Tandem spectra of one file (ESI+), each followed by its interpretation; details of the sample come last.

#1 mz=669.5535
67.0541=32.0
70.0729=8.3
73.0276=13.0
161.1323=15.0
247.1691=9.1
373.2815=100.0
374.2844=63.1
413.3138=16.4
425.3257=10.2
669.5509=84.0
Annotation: Low-mass fragments fit 161.1323 C12H17+, 73.0276 C3H5O2+, 67.0541 C5H7+. No confident formula. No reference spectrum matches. tR 11.2 min.

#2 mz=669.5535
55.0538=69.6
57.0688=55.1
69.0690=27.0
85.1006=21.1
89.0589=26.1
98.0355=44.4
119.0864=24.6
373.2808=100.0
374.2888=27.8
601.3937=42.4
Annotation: Low-mass fragments fit 89.0589 C4H9O2+, 85.1006 C6H13+, 69.0690 C5H9+, 55.0538 C4H7+. Possible markers: 89.0589 (polyethylene glycol unit). No confident formula. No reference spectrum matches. tR 11.2 min.

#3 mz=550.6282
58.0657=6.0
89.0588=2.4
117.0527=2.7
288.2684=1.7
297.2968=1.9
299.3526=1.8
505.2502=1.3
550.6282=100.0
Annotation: Ion formula C38H80N+; adduct and structure open. tR 11.2 min.

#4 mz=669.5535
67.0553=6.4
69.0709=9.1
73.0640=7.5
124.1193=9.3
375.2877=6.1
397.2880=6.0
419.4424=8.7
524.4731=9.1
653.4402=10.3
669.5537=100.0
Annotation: No confident formula. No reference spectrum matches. tR 11.2 min.

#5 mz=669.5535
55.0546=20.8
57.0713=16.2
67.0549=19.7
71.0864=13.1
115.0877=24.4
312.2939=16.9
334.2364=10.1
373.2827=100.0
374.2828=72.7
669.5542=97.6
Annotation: Low-mass fragments fit 67.0549 C5H7+, 55.0546 C4H7+. No confident formula. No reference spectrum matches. tR 11.2 min.

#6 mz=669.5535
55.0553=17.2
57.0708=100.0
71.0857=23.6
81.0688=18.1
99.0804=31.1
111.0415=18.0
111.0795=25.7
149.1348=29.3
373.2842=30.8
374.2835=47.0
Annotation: Low-mass fragments fit 71.0857 C5H11+. No confident formula. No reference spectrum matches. tR 11.2 min.

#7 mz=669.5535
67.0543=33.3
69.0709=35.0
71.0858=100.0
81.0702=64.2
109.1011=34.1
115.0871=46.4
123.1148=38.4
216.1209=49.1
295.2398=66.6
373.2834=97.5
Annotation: Low-mass fragments fit 115.0871 C5H11N2O+, 109.1011 C8H13+, 81.0702 C6H9+, 71.0858 C5H11+, 67.0543 C5H7+. No confident formula. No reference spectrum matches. tR 11.2 min.

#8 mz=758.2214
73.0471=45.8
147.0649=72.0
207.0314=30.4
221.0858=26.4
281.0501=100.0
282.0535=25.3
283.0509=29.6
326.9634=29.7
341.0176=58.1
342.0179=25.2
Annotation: Likely siloxane background ion. tR 11.3 min.

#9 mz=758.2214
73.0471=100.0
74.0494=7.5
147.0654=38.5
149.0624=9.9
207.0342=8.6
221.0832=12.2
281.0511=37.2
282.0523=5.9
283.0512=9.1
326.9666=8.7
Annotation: Likely siloxane background ion. tR 11.3 min.

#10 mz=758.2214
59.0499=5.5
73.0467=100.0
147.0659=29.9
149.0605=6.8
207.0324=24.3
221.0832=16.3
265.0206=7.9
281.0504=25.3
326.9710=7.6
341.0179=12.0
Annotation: Likely siloxane background ion. tR 11.3 min.

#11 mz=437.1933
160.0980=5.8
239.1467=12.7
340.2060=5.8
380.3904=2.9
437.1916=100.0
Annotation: Best ion formula, uncertain: C24H30NaO6+. A better scan would help confirm this. tR 11.3 min.

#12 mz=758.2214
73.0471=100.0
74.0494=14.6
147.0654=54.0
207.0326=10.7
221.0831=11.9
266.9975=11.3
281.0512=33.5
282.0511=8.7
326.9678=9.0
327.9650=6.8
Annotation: Likely siloxane background ion. tR 11.3 min.

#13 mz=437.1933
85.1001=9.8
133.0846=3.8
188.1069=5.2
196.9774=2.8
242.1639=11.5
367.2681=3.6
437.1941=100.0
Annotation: Best ion formula, uncertain: C24H30NaO6+. A better scan would help confirm this. tR 11.4 min.

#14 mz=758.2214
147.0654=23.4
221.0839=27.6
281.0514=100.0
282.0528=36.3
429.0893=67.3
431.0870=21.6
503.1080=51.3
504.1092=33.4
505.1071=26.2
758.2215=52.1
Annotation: No confident formula. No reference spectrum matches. tR 11.4 min.

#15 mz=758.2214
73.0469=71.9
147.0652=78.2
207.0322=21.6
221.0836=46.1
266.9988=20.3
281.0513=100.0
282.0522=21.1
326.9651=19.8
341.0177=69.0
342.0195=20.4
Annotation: No confident formula. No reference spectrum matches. tR 11.6 min.

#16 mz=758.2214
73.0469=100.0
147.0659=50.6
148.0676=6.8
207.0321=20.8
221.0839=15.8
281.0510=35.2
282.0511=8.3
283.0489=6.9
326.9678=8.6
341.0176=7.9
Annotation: Likely siloxane background ion. tR 11.6 min.

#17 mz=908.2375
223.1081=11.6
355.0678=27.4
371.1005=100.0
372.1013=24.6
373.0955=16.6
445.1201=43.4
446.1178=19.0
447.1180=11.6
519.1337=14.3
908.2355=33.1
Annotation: Likely siloxane background ion. A better scan would help confirm this. tR 11.6 min.

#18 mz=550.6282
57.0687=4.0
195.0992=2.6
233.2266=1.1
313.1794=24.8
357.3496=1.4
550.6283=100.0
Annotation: Best ion formula, uncertain: C38H80N+. tR 11.7 min.

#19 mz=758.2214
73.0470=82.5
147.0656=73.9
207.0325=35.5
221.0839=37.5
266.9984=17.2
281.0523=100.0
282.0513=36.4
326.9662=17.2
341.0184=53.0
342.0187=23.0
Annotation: Likely siloxane background ion. tR 11.8 min.

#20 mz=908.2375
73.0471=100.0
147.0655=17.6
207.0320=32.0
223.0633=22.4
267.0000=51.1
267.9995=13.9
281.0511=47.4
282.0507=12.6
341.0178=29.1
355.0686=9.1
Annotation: Likely siloxane background ion. tR 11.8 min.

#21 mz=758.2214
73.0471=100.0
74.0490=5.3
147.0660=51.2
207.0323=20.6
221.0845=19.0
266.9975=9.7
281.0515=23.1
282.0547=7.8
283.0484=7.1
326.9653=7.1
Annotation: Likely siloxane background ion. tR 11.8 min.

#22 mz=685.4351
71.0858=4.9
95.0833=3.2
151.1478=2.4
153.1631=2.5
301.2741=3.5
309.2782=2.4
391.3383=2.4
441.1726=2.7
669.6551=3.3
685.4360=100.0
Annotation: Ion formula C42H63NaO4P+; adduct and structure open. This ion alone may not settle the call. tR 11.9 min.

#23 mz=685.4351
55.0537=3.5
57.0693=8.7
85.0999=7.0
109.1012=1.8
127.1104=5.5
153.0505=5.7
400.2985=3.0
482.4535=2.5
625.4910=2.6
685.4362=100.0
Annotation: Best ion formula, uncertain: C42H63NaO4P+. This ion alone may not settle the call. tR 11.9 min.

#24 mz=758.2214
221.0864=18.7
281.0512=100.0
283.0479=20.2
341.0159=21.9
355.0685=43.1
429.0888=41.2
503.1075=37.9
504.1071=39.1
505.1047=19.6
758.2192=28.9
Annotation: No confident formula. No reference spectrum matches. tR 11.9 min.

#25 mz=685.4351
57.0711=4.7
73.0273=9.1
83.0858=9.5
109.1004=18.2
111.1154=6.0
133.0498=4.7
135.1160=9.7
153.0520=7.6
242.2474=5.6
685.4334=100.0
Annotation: Ion formula C42H63NaO4P+; adduct and structure open. This ion alone may not settle the call. tR 12.0 min.

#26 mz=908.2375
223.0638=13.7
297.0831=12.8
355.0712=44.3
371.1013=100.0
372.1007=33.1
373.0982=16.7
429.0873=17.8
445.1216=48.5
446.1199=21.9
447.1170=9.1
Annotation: Likely siloxane background ion. A better scan would help confirm this. tR 12.0 min.

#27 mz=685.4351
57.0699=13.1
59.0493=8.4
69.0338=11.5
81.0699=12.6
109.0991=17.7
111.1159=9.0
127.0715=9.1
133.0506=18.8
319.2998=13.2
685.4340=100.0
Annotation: Best ion formula, uncertain: C42H63NaO4P+. This ion alone may not settle the call. tR 12.0 min.

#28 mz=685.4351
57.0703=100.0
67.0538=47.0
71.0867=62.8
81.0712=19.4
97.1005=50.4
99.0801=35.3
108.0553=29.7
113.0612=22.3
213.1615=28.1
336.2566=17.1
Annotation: [M+Na]+ of C42H63O4P, probably Tris(2,4-di-tert-butylphenyl)phosphate, CC(C)(C)c1ccc(OP(=O)(Oc2ccc(C(C)(C)C)cc2C(C)(C)C)Oc2ccc(C(C)(C)C)cc2C(C)(C)C)c(C(C)(C)C)c1. Likely class: Organic phosphoric acids and derivatives. This ion alone may not settle the call. tR 12.0 min.

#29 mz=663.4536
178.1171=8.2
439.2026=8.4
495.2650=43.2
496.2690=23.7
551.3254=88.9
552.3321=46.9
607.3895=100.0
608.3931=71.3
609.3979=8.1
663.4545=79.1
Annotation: Neutral losses: C4H8 to 607.3895. C42H64O4P+; most likely C42H63O4P as [M+H]+. No structure assigned. A better scan would help confirm this. tR 12.0 min.

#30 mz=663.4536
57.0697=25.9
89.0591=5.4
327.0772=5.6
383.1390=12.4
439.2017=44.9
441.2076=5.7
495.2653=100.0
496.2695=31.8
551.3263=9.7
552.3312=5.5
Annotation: Low-mass fragments fit 89.0591 C4H9O2+, 57.0697 C4H9+. No confident formula. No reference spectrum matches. tR 12.0 min.

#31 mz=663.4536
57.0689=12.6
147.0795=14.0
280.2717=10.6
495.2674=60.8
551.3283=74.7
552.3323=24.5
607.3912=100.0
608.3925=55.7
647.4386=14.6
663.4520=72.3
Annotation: Neutral losses: C4H8 to 607.3912. C42H64O4P+; most likely C42H63O4P as [M+H]+. No structure assigned. Likely class: Organic phosphoric acids and derivatives. A better scan would help confirm this. tR 12.1 min.
Ranked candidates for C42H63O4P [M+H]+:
  Tris(2,4-di-tert-butylphenyl)phosphate, CC(C)(C)c1ccc(OP(=O)(Oc2ccc(C(C)(C)C)cc2C(C)(C)C)Oc2ccc(C(C)(C)C)cc2C(C)(C)C)c(C(C)(C)C)c1, p=0.25
  tris[2-(2,4,4-trimethylpentan-2-yl)phenyl] phosphate, CC(C)(C)CC(C)(C)c1ccccc1OP(=O)(Oc1ccccc1C(C)(C)CC(C)(C)C)Oc1ccccc1C(C)(C)CC(C)(C)C, p=0.04
  tris[4-(2,4,4-trimethylpentan-2-yl)phenyl] phosphate, CC(C)(C)CC(C)(C)c1ccc(OP(=O)(Oc2ccc(C(C)(C)CC(C)(C)C)cc2)Oc2ccc(C(C)(C)CC(C)(C)C)cc2)cc1, p=0.03
  not listed, p=0.68

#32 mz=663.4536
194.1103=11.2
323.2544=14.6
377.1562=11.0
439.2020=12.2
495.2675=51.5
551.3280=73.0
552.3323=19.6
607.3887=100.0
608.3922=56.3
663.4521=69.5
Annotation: Neutral losses: C4H8 to 607.3887. C42H64O4P+; most likely C42H63O4P as [M+H]+. No structure assigned. A better scan would help confirm this. tR 12.1 min.
Ranked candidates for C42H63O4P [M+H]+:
  Tris(2,4-di-tert-butylphenyl)phosphate, CC(C)(C)c1ccc(OP(=O)(Oc2ccc(C(C)(C)C)cc2C(C)(C)C)Oc2ccc(C(C)(C)C)cc2C(C)(C)C)c(C(C)(C)C)c1, p=0.39
  tris(2,6-ditert-butylphenyl) phosphate, CC(C)(C)c1cccc(C(C)(C)C)c1OP(=O)(Oc1c(C(C)(C)C)cccc1C(C)(C)C)Oc1c(C(C)(C)C)cccc1C(C)(C)C, p=0.05
  tris(2,5-ditert-butylphenyl) phosphate, CC(C)(C)c1ccc(C(C)(C)C)c(OP(=O)(Oc2cc(C(C)(C)C)ccc2C(C)(C)C)Oc2cc(C(C)(C)C)ccc2C(C)(C)C)c1, p=0.05
  not listed, p=0.51

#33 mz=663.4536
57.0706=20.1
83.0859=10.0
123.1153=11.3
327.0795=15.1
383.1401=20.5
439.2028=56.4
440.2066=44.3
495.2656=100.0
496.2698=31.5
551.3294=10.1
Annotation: Low-mass fragments fit 83.0859 C6H11+, 57.0706 C4H9+. No confident formula. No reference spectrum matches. tR 12.1 min.

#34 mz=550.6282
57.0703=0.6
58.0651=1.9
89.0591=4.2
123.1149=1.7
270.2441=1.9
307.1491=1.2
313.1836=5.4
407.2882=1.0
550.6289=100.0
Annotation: Assigned ions: 58.0651 C3H8N+, 57.0703 C4H9+. Best ion formula, uncertain: C38H80N+. tR 12.1 min.

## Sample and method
Instrument: 6545 Q-TOF LC/MS
Run details: method: Agilent 6545 Q-TOF LC/MS; run type: blank
Data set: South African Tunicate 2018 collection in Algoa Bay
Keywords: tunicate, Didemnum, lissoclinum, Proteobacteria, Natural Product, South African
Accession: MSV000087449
